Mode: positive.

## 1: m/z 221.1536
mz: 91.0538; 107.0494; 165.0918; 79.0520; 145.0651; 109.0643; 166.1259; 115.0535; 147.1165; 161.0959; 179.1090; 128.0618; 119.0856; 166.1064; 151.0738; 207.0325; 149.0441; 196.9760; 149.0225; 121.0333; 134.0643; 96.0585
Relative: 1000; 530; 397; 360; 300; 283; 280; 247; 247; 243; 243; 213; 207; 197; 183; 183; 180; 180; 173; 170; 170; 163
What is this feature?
Composition C14H21O2+; not identified further. Some main peaks are unassigned, so the spectrum may be mixed. Eluted at 11.7 min.

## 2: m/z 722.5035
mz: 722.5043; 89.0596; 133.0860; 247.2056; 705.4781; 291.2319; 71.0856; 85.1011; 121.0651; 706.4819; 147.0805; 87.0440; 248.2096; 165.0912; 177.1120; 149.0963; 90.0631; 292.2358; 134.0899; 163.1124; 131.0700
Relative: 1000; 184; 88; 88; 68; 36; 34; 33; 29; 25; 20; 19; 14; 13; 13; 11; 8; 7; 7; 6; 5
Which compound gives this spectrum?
Tentatively CCCCCCCCCc1ccc(OCCOCCOCCOCCOCCOCCOCCOCCOCCOCCOCCO)cc1 or a related isomer (C37H68O12, [M+NH4]+). Class: Phenol ethers. Eluted at 12.0 min.
Chance of each structure for C37H68O12 [M+NH4]+: CCCCCCCCCc1ccc(OCCOCCOCCOCCOCCOCCOCCOCCOCCOCCOCCO)cc1 (37%); CCCCCCC(C)(C)c1ccc(OCCOCCOCCOCCOCCOCCOCCOCCOCCOCCOCCO)cc1 (11%); CCC(C)CCC(CC)c1ccc(OCCOCCOCCOCCOCCOCCOCCOCCOCCOCCOCCO)cc1 (6%); other (46%)
Peak formulas, by exact mass: 71.0856: C5H11+; 85.1011: C6H13+; 87.0440: C4H7O2+; 89.0596: C4H9O2+; 121.0651: C8H9O+; 133.0860: C6H13O3+; 147.0805: C10H11O+; 149.0963: C10H13O+; 165.0912: C10H13O2+; 177.1120: C8H17O4+; 247.2056: C17H27O+; 291.2319: C19H31O2+; 705.4781: C37H69O12+ (loss of NH3); 722.5043: C37H72NO12+ (precursor)

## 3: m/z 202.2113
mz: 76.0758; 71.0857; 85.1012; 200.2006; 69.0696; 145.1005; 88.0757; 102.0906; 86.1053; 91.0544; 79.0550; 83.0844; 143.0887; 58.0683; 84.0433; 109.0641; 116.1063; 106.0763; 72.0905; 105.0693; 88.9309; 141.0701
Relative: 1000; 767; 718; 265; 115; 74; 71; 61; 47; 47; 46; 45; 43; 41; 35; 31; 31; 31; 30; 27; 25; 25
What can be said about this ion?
Unknown. Eluted at 10.5 min.

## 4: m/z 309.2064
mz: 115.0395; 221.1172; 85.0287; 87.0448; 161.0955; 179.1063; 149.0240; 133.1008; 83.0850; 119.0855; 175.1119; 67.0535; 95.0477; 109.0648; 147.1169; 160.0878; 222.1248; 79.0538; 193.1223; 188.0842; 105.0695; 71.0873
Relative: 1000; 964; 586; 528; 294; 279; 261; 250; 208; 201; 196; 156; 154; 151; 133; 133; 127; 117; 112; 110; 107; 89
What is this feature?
Ion formula probably C18H29O4+. Eluted at 10.9 min.
Peak formulas, by exact mass: 67.0535: C5H7+; 79.0538: C6H7+; 83.0850: C6H11+; 85.0287: C4H5O2+; 87.0448: C4H7O2+; 105.0695: C8H9+; 109.0648: C7H9O+; 115.0395: C5H7O3+; 119.0855: C9H11+; 133.1008: C10H13+; 147.1169: C11H15+; 149.0240: C8H5O3+; 160.0878: C11H12O+•; 161.0955: C11H13O+; 175.1119: C12H15O+; 179.1063: C11H15O2+; 193.1223: C12H17O2+; 221.1172: C13H17O3+ (loss of C5H12O); 222.1248: C13H18O3+•

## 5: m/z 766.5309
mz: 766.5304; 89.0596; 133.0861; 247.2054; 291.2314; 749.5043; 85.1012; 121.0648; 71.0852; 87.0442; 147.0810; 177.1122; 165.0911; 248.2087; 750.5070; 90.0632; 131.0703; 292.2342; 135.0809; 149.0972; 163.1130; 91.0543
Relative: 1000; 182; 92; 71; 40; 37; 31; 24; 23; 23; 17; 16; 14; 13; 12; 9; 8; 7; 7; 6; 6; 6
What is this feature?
Tentatively CCCCCCCCCc1ccc(OCCOCCOCCOCCOCCOCCOCCOCCOCCOCCOCCOCCO)cc1 or a related isomer (C39H72O13, [M+NH4]+). Eluted at 12.0 min.
Chance of each structure for C39H72O13 [M+NH4]+: CCCCCCCCCc1ccc(OCCOCCOCCOCCOCCOCCOCCOCCOCCOCCOCCOCCO)cc1 (33%); CCCCCCC(C)(C)c1ccc(OCCOCCOCCOCCOCCOCCOCCOCCOCCOCCOCCOCCO)cc1 (4%); other (63%)
Peak formulas, by exact mass: 71.0852: C5H11+; 85.1012: C6H13+; 87.0442: C4H7O2+; 89.0596: C4H9O2+; 121.0648: C8H9O+; 131.0703: C6H11O3+; 133.0861: C6H13O3+; 147.0810: C10H11O+; 165.0911: C10H13O2+; 177.1122: C8H17O4+; 247.2054: C17H27O+; 291.2314: C19H31O2+; 749.5043: C39H73O13+ (loss of NH3); 766.5304: C39H76NO13+ (precursor)

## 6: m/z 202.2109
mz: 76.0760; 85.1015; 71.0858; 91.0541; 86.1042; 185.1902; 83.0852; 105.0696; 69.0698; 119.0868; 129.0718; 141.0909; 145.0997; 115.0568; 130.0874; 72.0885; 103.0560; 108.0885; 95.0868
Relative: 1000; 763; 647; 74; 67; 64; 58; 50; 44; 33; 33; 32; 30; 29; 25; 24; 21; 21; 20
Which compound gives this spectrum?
Not annotated. Eluted at 11.6 min.

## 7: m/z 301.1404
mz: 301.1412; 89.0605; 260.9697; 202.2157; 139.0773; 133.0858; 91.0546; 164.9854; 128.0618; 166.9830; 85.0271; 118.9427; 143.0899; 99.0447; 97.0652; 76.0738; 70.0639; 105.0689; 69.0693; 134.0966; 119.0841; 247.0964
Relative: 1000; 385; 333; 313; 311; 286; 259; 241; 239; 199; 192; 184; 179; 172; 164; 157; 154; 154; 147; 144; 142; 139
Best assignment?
Fragments with one fitting formula: 134.0966 C9H12N+, 99.0447 C5H7O2+, 97.0652 C6H9O+, 91.0546 C7H7+, 89.0605 C4H9O2+, 69.0693 C5H9+. Eluted at 11.6 min.

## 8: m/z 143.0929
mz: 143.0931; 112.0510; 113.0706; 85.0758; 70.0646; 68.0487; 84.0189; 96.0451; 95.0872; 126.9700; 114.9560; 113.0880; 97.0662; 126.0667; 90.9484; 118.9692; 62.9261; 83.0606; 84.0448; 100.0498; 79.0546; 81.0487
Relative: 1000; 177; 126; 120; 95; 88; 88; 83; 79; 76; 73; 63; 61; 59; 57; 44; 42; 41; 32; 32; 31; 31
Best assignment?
Ion formula probably C5H11N4O+. Eluted at 10.8 min.

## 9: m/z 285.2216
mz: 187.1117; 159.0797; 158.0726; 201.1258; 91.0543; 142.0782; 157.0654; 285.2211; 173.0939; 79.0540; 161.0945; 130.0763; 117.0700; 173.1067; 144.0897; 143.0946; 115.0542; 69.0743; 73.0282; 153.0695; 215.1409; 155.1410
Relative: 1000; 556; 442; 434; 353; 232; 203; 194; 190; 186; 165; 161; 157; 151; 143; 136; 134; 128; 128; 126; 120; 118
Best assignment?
Ion formula probably C20H29O+. Eluted at 10.8 min.
Peak formulas, by exact mass: 79.0540: C6H7+; 91.0543: C7H7+; 115.0542: C9H7+; 117.0700: C9H9+; 142.0782: C11H10+•; 153.0695: C12H9+; 157.0654: C11H9O+; 158.0726: C11H10O+•; 159.0797: C11H11O+; 187.1117: C13H15O+ (loss of C7H14); 285.2211: C20H29O+ (precursor)

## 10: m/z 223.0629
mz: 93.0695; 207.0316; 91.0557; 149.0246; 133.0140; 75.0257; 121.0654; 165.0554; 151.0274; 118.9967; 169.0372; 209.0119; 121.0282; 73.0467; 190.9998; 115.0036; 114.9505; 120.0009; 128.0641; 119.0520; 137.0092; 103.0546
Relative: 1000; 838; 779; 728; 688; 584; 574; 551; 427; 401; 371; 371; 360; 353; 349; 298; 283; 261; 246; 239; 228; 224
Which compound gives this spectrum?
Ion formula probably C9H19S3+. This scan alone may not settle the call. Some main peaks are unassigned, so the spectrum may be mixed. Eluted at 10.3 min.

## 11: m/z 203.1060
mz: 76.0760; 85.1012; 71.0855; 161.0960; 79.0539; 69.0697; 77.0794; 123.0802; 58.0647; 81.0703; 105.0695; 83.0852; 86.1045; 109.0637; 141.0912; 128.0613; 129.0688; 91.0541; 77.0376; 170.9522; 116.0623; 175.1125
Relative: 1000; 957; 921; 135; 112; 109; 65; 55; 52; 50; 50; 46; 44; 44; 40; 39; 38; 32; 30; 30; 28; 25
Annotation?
Composition C13H15O2+; not identified further. This ion alone may not settle the call. Eluted at 11.1 min.

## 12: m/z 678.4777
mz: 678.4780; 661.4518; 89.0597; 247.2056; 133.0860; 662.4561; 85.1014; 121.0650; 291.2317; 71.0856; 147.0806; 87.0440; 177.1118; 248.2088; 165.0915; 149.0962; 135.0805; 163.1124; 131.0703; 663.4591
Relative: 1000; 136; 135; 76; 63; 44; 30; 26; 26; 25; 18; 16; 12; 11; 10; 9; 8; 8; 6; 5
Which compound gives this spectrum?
Tentatively CCCCCCCCCc1ccc(OCCOCCOCCOCCOCCOCCOCCOCCOCCOCCO)cc1 or a related isomer (C35H64O11, [M+NH4]+). Eluted at 12.1 min.
Chance of each structure for C35H64O11 [M+NH4]+: CCCCCCCCCc1ccc(OCCOCCOCCOCCOCCOCCOCCOCCOCCOCCO)cc1 (17%); CCCCCCC(C)(C)c1ccc(OCCOCCOCCOCCOCCOCCOCCOCCOCCOCCO)cc1 (14%); CC(C)CC(C)CC(C)c1ccc(OCCOCCOCCOCCOCCOCCOCCOCCOCCOCCO)cc1 (6%); other (63%)
Peak formulas, by exact mass: 71.0856: C5H11+; 85.1014: C6H13+; 87.0440: C4H7O2+; 89.0597: C4H9O2+; 121.0650: C8H9O+; 131.0703: C6H11O3+; 133.0860: C6H13O3+; 135.0805: C9H11O+; 147.0806: C10H11O+; 149.0962: C10H13O+; 163.1124: C11H15O+; 165.0915: C10H13O2+; 177.1118: C8H17O4+; 247.2056: C17H27O+; 291.2317: C19H31O2+; 661.4518: C35H65O11+ (loss of NH3); 678.4780: C35H68NO11+ (precursor)

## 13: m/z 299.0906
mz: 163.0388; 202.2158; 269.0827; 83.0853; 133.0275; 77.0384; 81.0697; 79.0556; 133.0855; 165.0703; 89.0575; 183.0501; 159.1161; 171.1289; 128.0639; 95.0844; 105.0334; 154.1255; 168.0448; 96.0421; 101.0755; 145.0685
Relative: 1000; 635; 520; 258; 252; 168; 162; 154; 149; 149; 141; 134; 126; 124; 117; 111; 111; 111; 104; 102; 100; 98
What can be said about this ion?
Ion formula probably C17H15O5+. Eluted at 10.7 min.

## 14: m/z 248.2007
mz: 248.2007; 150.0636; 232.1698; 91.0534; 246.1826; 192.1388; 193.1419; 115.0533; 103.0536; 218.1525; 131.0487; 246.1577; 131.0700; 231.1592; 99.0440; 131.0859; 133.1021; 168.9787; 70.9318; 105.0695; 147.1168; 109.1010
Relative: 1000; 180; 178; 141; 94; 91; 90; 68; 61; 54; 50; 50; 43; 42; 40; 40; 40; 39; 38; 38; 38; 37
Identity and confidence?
Ion C16H26NO+, likely [M+H]+ of C16H25NO; structure open. Eluted at 11.7 min.

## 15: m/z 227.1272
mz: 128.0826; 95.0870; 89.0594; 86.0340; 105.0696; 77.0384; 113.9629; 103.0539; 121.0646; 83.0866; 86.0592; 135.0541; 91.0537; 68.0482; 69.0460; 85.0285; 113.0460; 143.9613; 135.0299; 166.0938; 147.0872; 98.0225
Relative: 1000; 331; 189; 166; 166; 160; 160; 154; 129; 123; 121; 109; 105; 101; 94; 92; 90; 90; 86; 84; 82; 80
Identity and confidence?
Ion formula probably C12H19O4+. May be an in-source fragment. Eluted at 12.0 min.
Peak formulas, by exact mass: 77.0384: C6H5+; 85.0285: C4H5O2+; 89.0594: C4H9O2+; 91.0537: C7H7+; 103.0539: C8H7+; 105.0696: C8H9+; 121.0646: C8H9O+

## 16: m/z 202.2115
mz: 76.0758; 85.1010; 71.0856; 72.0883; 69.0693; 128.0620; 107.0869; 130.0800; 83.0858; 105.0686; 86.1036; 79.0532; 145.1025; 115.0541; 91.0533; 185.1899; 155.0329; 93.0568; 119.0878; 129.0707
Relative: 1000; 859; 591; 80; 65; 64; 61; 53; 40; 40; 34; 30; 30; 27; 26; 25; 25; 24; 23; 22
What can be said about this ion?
Not annotated. Eluted at 10.9 min.

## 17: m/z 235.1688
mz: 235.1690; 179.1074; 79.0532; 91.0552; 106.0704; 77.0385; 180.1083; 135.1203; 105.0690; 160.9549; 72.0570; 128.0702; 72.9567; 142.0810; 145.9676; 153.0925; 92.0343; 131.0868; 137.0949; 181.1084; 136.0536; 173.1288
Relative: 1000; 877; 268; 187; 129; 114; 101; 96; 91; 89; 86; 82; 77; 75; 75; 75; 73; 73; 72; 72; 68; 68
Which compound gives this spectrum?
Ion C15H23O2+, likely [M+H]+ of C15H22O2; structure open. Eluted at 10.9 min.
Peak formulas, by exact mass: 77.0385: C6H5+; 91.0552: C7H7+; 105.0690: C8H9+; 179.1074: C11H15O2+ (loss of C4H8); 235.1690: C15H23O2+ (precursor)

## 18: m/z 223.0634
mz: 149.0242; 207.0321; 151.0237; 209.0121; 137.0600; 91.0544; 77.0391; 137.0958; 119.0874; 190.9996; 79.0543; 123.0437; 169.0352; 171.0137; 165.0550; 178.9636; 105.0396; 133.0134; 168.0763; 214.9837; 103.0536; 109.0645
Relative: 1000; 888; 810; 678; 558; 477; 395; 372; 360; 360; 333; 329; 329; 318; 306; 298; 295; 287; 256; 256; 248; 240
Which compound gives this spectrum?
Fragments with one fitting formula: 103.0536 C8H7+, 91.0544 C7H7+, 79.0543 C6H7+, 77.0391 C6H5+. Eluted at 11.7 min.

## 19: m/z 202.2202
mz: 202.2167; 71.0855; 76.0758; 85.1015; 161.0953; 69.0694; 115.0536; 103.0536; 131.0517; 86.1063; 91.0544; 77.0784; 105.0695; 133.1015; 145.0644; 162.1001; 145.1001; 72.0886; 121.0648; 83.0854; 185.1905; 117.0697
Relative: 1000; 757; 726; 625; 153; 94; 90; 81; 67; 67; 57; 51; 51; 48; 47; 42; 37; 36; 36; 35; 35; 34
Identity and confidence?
Unknown. Eluted at 11.3 min.

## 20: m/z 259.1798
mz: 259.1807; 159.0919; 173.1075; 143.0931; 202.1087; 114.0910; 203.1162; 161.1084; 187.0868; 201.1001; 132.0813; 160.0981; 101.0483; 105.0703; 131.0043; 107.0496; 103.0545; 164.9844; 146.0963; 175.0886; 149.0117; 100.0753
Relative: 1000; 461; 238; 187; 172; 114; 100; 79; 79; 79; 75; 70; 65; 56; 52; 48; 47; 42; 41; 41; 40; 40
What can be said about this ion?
Ion formula probably C16H23N2O+. Eluted at 11.1 min.
Peak formulas, by exact mass: 100.0753: C5H10NO+; 103.0545: C8H7+; 105.0703: C8H9+; 107.0496: C7H7O+; 114.0910: C6H12NO+; 132.0813: C9H10N+; 146.0963: C10H12N+; 159.0919: C10H11N2+; 161.1084: C10H13N2+ (loss of C6H10O); 173.1075: C11H13N2+ (loss of C5H10O); 187.0868: C11H11N2O+ (loss of C5H12); 259.1807: C16H23N2O+ (precursor)

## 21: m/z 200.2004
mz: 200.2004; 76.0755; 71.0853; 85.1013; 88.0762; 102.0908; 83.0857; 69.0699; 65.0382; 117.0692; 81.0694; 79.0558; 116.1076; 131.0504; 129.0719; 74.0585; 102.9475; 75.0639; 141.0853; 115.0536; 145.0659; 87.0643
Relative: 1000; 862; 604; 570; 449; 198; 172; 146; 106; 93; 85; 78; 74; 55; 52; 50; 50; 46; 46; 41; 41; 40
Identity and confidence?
Ion C12H26NO+, likely [M+H]+ of C12H25NO; structure open. Eluted at 10.5 min.
Peak formulas, by exact mass: 65.0382: C5H5+; 69.0699: C5H9+; 71.0853: C5H11+; 76.0755: C3H10NO+; 81.0694: C6H9+; 83.0857: C6H11+; 85.1013: C6H13+; 88.0762: C4H10NO+; 102.0908: C5H12NO+ (loss of C7H14); 116.1076: C6H14NO+ (loss of C6H12); 200.2004: C12H26NO+ (precursor)

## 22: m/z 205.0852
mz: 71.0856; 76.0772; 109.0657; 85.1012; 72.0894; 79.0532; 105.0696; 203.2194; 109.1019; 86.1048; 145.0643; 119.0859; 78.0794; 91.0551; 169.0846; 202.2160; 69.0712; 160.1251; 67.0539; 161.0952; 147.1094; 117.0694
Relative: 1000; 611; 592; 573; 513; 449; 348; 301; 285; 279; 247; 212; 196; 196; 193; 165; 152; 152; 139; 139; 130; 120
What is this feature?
Ion formula probably C12H13O3+. Eluted at 11.6 min.

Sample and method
Organism or sample type: Talaromyces amestolkiae
MS platform: impact II
Preparation in this study: Fungal extracts analyzed on a Bruker Impact II QTOF mass spectrometer.
This injection: material: fungal extract
Project: Set of Amazonian fungal strains part 3
